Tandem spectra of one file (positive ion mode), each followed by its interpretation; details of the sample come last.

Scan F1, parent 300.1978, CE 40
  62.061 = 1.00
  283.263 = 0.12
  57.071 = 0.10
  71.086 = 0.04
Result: Reads as multiply charged ion. This ion alone may not settle the call. Estimated probability 0.90. The spectrum may be mixed. Elutes at 2.8 min.

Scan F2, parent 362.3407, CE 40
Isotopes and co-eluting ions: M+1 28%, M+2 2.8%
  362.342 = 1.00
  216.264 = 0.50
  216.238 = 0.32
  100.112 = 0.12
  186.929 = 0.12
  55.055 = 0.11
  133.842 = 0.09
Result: Best ion formula, uncertain: C24H44NO+. Elutes at 2.7 min.

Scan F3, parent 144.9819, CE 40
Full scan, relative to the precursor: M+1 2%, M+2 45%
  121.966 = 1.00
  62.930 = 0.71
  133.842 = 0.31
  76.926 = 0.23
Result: Reads as inorganic or metal-containing ion. Estimated probability 0.65. Elutes at 1.5 min.

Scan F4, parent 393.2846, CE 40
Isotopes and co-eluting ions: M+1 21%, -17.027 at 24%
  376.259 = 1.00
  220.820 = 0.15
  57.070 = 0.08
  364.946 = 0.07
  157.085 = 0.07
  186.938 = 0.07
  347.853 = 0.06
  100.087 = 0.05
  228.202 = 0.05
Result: Precursor loses NH3 to 376.259. Elutes at 2.7 min.

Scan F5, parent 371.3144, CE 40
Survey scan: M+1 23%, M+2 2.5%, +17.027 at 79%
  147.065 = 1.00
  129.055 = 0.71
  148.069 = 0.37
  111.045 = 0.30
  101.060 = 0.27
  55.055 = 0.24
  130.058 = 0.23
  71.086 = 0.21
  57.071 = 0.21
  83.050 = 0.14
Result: Likely Di(2-ethylhexyl) adipate, CCCCC(CC)COC(=O)CCCCC(=O)OCC(CC)CCCC (C22H42O4, [M+H]+). Class: Fatty Acyls. Estimated probability 0.84. Elutes at 2.6 min.
Peak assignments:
147.065: C6H11O4+
129.055: C6H9O3+
111.045: C6H7O2+
101.060: C5H9O2+
83.050: C5H7O+
71.086: C5H11+
57.071: C4H9+
55.055: C4H7+
Structure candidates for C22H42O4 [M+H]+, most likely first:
84% Di(2-ethylhexyl) adipate, CCCCC(CC)COC(=O)CCCCC(=O)OCC(CC)CCCC
16% something else

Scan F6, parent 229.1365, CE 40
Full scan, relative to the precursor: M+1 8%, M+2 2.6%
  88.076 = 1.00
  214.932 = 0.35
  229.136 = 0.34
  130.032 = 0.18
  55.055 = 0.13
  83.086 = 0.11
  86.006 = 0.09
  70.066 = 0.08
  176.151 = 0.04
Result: [M+H]+ of C11H20N2OS; best candidate, uncertain: N-cyclohexylmorpholine-4-carbothioamide, S=C(NC1CCCCC1)N1CCOCC1. Estimated probability 0.66. Elutes at 3.0 min.
Peak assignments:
229.136: C11H21N2OS+ precursor
130.032: C5H8NOS+ (C6H13N lost)
88.076: C4H10NO+ (C7H11NS lost)
86.006: C3H4NS+ (C8H17NO lost)
83.086: C6H11+ (C5H10N2OS lost)
70.066: C4H8N+ (C7H13NOS lost)
55.055: C4H7+ (C7H14N2OS lost)
Structure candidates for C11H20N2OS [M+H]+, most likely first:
66% N-cyclohexylmorpholine-4-carbothioamide, S=C(NC1CCCCC1)N1CCOCC1
34% something else

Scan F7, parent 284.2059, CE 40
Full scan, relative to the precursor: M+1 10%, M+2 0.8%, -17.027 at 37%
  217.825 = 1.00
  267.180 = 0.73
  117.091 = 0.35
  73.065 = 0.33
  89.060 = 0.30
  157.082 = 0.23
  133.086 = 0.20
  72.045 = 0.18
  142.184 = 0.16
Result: Best ion formula, uncertain: C12H30NO6+. This ion alone may not settle the call. Estimated probability 0.76. Elutes at 3.1 min.
Peak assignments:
267.180: C12H27O6+ (NH3 lost)
133.086: C6H13O3+ (C6H17NO3 lost)
117.091: C6H13O2+ (C6H17NO4 lost)
89.060: C4H9O2+ (C8H21NO4 lost)
73.065: C4H9O+

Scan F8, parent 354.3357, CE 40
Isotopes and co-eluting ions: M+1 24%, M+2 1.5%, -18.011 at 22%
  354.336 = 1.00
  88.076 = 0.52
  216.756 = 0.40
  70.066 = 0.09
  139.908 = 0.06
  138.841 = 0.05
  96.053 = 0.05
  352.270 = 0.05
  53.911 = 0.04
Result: Best ion formula, uncertain: C22H44NO2+. Elutes at 2.7 min.

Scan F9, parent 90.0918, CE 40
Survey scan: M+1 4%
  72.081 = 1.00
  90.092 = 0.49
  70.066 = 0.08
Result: Likely formula C4H11NO ([M+H]+, ion C4H12NO+). Estimated probability 0.82. Elutes at 0.2 min.
Peak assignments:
90.092: C4H12NO+ precursor
72.081: C4H10N+ (H2O lost)
Structure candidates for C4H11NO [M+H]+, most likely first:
48% Dimethylethanolamine, CN(C)CCO
4% 2-(ethylamino)ethanol, CCNCCO
48% something else

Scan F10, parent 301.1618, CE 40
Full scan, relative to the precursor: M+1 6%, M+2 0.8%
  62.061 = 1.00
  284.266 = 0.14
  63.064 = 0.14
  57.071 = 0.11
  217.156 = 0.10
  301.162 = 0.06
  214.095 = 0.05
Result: Best ion formula, uncertain: C18H22NO3+. The selected precursor is its M+1 isotope peak. Estimated probability 0.74. Elutes at 2.9 min.

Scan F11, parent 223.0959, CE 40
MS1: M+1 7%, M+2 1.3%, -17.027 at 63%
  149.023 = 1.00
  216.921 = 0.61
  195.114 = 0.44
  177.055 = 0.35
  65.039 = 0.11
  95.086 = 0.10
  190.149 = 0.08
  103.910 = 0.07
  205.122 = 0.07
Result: [M+H]+ of C12H14O4; best candidate, uncertain: Diethyl phthalate, CCOC(=O)c1ccccc1C(=O)OCC. Estimated probability 0.55. Elutes at 2.9 min.
Peak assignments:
177.055: C10H9O3+ (C2H6O lost)
149.023: C8H5O3+ (C4H10O lost)
95.086: C7H11+ (C5H4O4 lost)
65.039: C5H5+ (C7H10O4 lost)
Structure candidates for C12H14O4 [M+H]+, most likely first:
55% Diethyl phthalate, CCOC(=O)c1ccccc1C(=O)OCC
4% Monobutyl phthalate, CCCCOC(=O)c1ccccc1C(=O)O
41% something else

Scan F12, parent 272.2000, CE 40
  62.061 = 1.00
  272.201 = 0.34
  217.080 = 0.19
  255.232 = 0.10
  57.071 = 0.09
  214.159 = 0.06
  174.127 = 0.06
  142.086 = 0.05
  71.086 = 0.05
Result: Best ion formula, uncertain: C18H26NO+. This spectrum alone may not be enough to confirm it. Estimated probability 0.59. The spectrum may be mixed. Elutes at 2.9 min.
Peak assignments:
272.201: C18H26NO+ precursor
214.159: C15H20N+ (C3H6O lost)
174.127: C12H16N+ (C6H10O lost)
71.086: C5H11+
62.061: C2H8NO+
57.071: C4H9+

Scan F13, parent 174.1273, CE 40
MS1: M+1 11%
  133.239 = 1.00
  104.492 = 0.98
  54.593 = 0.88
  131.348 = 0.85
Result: Best ion formula, uncertain: C12H16N+. This scan alone may not settle the call. Some main peaks are unassigned, so the spectrum may be mixed. Elutes at 2.7 min.

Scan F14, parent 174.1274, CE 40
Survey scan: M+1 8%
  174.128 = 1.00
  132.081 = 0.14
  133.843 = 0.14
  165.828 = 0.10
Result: Likely formula C12H15N ([M+H]+, ion C12H16N+). Elutes at 2.6 min.

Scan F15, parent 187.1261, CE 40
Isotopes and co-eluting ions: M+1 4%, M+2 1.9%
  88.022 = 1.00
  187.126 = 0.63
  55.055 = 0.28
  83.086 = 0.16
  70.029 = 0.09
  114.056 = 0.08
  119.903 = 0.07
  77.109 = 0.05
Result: Likely 3-cyclohexyl-1,1-dimethylthiourea, CN(C)C(=S)NC1CCCCC1 (C9H18N2S, [M+H]+). Estimated probability 0.75. Elutes at 3.0 min.
Peak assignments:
187.126: C9H19N2S+ precursor
88.022: C3H6NS+ (C6H13N lost)
83.086: C6H11+ (C3H8N2S lost)
55.055: C4H7+ (C5H12N2S lost)
Structure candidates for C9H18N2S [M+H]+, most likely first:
75% 3-cyclohexyl-1,1-dimethylthiourea, CN(C)C(=S)NC1CCCCC1
25% something else

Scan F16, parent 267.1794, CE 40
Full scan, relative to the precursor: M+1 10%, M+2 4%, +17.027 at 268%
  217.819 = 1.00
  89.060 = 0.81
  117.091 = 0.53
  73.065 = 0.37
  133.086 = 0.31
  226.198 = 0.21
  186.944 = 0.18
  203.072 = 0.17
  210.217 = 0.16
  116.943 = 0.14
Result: Best ion formula, uncertain: C12H27O6+. Estimated probability 0.78. Elutes at 3.1 min.
Peak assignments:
133.086: C6H13O3+ (C6H14O3 lost)
117.091: C6H13O2+ (C6H14O4 lost)
89.060: C4H9O2+ (C8H18O4 lost)
73.065: C4H9O+ (C8H18O5 lost)

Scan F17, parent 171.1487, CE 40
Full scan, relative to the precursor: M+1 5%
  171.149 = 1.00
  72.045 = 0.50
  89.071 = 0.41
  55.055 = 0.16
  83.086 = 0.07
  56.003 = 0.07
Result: [M+H]+ of C9H18N2O; best candidate, uncertain: 3-Cyclohexyl-1,1-dimethylurea, CN(C)C(=O)NC1CCCCC1. Estimated probability 0.52. Elutes at 0.2 min.
Peak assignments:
171.149: C9H19N2O+ precursor
89.071: C3H9N2O+ (C6H10 lost)
83.086: C6H11+ (C3H8N2O lost)
72.045: C3H6NO+ (C6H13N lost)
55.055: C4H7+ (C5H12N2O lost)
Structure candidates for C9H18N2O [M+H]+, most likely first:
52% 3-Cyclohexyl-1,1-dimethylurea, CN(C)C(=O)NC1CCCCC1
48% something else

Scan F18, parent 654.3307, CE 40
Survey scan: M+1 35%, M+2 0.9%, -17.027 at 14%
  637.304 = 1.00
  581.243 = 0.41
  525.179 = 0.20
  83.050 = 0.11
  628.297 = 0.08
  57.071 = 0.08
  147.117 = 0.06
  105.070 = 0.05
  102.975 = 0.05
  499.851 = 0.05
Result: Best ion formula, uncertain: C33H54NO8P2+. Elutes at 2.6 min.

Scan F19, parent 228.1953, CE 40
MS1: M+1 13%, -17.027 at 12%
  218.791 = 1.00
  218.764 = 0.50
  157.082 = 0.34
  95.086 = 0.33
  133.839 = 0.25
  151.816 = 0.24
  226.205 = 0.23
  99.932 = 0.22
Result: Composition C13H26NO2+; not identified further. Some main peaks are unassigned, so the spectrum may be mixed. Elutes at 3.0 min.

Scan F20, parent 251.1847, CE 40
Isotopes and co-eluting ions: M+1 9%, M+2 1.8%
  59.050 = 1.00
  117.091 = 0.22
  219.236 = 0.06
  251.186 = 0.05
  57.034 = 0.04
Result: [M+H]+ of C12H26O5; best candidate, uncertain: Tetrapropylene glycol, CC(O)COC(C)COC(C)COC(C)CO. Estimated probability 0.53. Elutes at 3.1 min.
Peak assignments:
251.186: C12H27O5+ precursor
117.091: C6H13O2+ (C6H14O3 lost)
59.050: C3H7O+ (C9H20O4 lost)
57.034: C3H5O+ (C9H22O4 lost)
Structure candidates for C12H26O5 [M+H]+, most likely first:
53% Tetrapropylene glycol, CC(O)COC(C)COC(C)COC(C)CO
7% CC(O)COCC(C)OC(C)COCC(C)O
6% 1-[2-[2-(2-hydroxypropoxy)propoxy]propoxy]propan-2-ol, CC(O)COCC(C)OCC(C)OCC(C)O
4% 3-[3-[3-(3-hydroxypropoxy)propoxy]propoxy]propan-1-ol, OCCCOCCCOCCCOCCCO
30% something else

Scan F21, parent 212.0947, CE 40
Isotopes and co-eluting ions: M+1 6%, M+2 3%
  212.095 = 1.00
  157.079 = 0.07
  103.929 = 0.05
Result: Best ion formula, uncertain: C7H18NO4S+. This scan alone may not settle the call. Elutes at 2.8 min.

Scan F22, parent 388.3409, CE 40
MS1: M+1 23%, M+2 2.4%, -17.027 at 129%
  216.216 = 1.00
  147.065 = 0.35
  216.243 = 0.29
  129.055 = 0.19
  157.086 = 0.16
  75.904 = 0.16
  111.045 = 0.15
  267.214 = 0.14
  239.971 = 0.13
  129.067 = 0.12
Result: Best ion formula, uncertain: C22H46NO4+. This ion alone may not settle the call. Elutes at 2.7 min.

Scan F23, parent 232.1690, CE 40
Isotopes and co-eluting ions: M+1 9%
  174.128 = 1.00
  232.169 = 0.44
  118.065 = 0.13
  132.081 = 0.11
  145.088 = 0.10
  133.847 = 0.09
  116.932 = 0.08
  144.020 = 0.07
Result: Likely formula C15H21NO ([M+H]+, ion C15H22NO+). Estimated probability 0.87. Elutes at 2.9 min.
Peak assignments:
232.169: C15H22NO+ precursor
174.128: C12H16N+ (C3H6O lost)
132.081: C9H10N+ (C6H12O lost)
118.065: C8H8N+ (C7H14O lost)

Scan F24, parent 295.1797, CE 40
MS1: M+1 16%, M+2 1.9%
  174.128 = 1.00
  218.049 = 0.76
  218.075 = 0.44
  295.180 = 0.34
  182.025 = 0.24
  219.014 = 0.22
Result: Best ion formula, uncertain: C19H23N2O+. This scan alone may not settle the call. Some main peaks are unassigned, so the spectrum may be mixed. Elutes at 3.0 min.

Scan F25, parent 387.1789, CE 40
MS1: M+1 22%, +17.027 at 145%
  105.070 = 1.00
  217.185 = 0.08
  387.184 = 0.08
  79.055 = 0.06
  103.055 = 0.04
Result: Likely formula C22H26O6 ([M+H]+, ion C22H27O6+). Estimated probability 0.89. Elutes at 2.9 min.
Peak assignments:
387.184: C22H27O6+ precursor
105.070: C8H9+
103.055: C8H7+
79.055: C6H7+
Structure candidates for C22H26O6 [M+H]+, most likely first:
51% Cc1ccc(C2OC3COC(c4ccc(C)cc4)OC3C(C(O)CO)O2)cc1
5% Cc1ccc(C2OCC(C3OC(c4ccc(C)cc4)OC3C(O)CO)O2)cc1
4% Cc1ccc(C2OCC(C(O)C(O)C3COC(c4ccc(C)cc4)O3)O2)cc1
40% something else

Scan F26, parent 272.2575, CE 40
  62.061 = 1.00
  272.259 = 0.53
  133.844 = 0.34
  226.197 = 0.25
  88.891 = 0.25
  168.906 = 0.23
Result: Best ion formula, uncertain: C16H34NO2+. The spectrum may be mixed. Elutes at 2.9 min.

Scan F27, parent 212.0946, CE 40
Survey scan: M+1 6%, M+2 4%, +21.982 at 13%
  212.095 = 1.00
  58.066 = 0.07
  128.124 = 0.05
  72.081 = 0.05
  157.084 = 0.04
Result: Likely formula C7H17NO4S ([M+H]+, ion C7H18NO4S+). Estimated probability 0.78. Elutes at 1.5 min.
Peak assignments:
212.095: C7H18NO4S+ precursor
72.081: C4H10N+ (C3H8O4S lost)
58.066: C3H8N+ (C4H10O4S lost)
Structure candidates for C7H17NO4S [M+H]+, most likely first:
44% C[N+](C)(CCO)CCCS(=O)(=O)[O-]
56% something else

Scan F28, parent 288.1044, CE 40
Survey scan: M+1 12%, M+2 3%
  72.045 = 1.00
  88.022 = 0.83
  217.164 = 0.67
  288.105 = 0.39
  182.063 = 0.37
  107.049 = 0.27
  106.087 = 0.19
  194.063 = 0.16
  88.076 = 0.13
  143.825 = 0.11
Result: Likely formula C16H17NO2S ([M+H]+, ion C16H18NO2S+). Estimated probability 0.75. Elutes at 2.9 min.
Peak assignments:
288.105: C16H18NO2S+ precursor
194.063: C10H12NOS+ (C6H6O lost)
182.063: C9H12NOS+ (C7H6O lost)
107.049: C7H7O+ (C9H11NOS lost)
106.087: C4H12NO2+ (C12H6S lost)
88.076: C4H10NO+
88.022: C3H6NS+
72.045: C3H6NO+
Structure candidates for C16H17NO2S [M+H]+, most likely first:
20% CN(C)C(=S)Oc1ccc(Cc2ccccc2O)cc1 (in silico)
80% something else

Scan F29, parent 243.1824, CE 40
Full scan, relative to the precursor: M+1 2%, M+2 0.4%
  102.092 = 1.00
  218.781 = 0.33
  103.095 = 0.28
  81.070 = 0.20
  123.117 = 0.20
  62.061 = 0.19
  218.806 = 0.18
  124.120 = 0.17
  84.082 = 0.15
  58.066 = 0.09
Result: Reads as multiply charged ion. This ion alone may not settle the call. Estimated probability 0.90. Elutes at 3.0 min.

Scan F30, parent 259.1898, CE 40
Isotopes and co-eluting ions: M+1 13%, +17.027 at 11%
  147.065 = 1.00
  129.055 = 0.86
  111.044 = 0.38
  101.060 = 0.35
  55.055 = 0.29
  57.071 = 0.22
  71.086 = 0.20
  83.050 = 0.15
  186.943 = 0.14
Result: [M+H]+ of C14H26O4; probably Mono(2-ethylhexyl) adipate, CCCCC(CC)COC(=O)CCCCC(=O)O or a near isomer. Estimated probability 0.83. Elutes at 2.8 min.
Peak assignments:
147.065: C6H11O4+ (C8H16 lost)
129.055: C6H9O3+ (C8H18O lost)
111.044: C6H7O2+ (C8H20O2 lost)
101.060: C5H9O2+ (C9H18O2 lost)
83.050: C5H7O+ (C9H20O3 lost)
71.086: C5H11+ (C9H16O4 lost)
57.071: C4H9+
55.055: C4H7+
Structure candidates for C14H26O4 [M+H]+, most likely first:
40% Mono(2-ethylhexyl) adipate, CCCCC(CC)COC(=O)CCCCC(=O)O
4% Diisobutyl adipate, CC(C)COC(=O)CCCCC(=O)OCC(C)C
56% something else

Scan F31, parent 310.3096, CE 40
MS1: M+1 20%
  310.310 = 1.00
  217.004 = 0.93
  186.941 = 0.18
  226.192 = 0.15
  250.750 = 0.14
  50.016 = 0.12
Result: Best ion formula, uncertain: C20H40NO+. Some main peaks are unassigned, so the spectrum may be mixed. Elutes at 2.8 min.

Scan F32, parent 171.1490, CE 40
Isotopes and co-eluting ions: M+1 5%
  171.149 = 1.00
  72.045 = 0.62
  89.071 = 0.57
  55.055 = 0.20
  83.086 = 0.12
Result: Likely formula C9H18N2O ([M+H]+, ion C9H19N2O+). Estimated probability 0.90. Elutes at 3.1 min.
Peak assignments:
171.149: C9H19N2O+ precursor
89.071: C3H9N2O+ (C6H10 lost)
83.086: C6H11+ (C3H8N2O lost)
72.045: C3H6NO+ (C6H13N lost)
55.055: C4H7+ (C5H12N2O lost)
Structure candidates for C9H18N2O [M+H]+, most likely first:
19% 3-Cyclohexyl-1,1-dimethylurea, CN(C)C(=O)NC1CCCCC1
81% something else

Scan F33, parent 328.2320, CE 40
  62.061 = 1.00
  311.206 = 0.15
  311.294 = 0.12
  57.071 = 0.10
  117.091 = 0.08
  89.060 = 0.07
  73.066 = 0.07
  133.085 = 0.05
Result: Best ion formula, uncertain: C14H34NO7+. This spectrum alone may not be enough to confirm it. Estimated probability 0.60. The spectrum may be mixed. Elutes at 3.0 min.
Peak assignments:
133.085: C6H13O3+ (C8H21NO4 lost)
117.091: C6H13O2+
89.060: C4H9O2+
73.066: C4H9O+
57.071: C4H9+

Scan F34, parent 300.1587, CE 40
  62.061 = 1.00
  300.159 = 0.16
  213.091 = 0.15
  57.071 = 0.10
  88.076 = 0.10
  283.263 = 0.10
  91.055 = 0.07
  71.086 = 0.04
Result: Best ion formula, uncertain: C18H22NO3+. Estimated probability 0.77. The spectrum may be mixed. Elutes at 2.9 min.
Peak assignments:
300.159: C18H22NO3+ precursor
213.091: C14H13O2+ (C4H9NO lost)
91.055: C7H7+
88.076: C4H10NO+
71.086: C5H11+
62.061: C2H8NO+
57.071: C4H9+

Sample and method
MS platform: Thermo Q Exactive Orbitrap
Preparation in this study: DMEM plus 10% FBS, with or without 0.2 mM hydrogen peroxide for 30 min, frozen, extracted with methanol plus amino acid internal standards, dried, reconstituted. ZIC-pHILIC column, Q Exactive Orbitrap.
Run type: medium control
Material: DMEM with 10% fetal bovine serum
This injection: chromatography: HILIC; SeQuant ZIC-pHILIC 5um polymer, 150x2.1mm; group: DON
Title: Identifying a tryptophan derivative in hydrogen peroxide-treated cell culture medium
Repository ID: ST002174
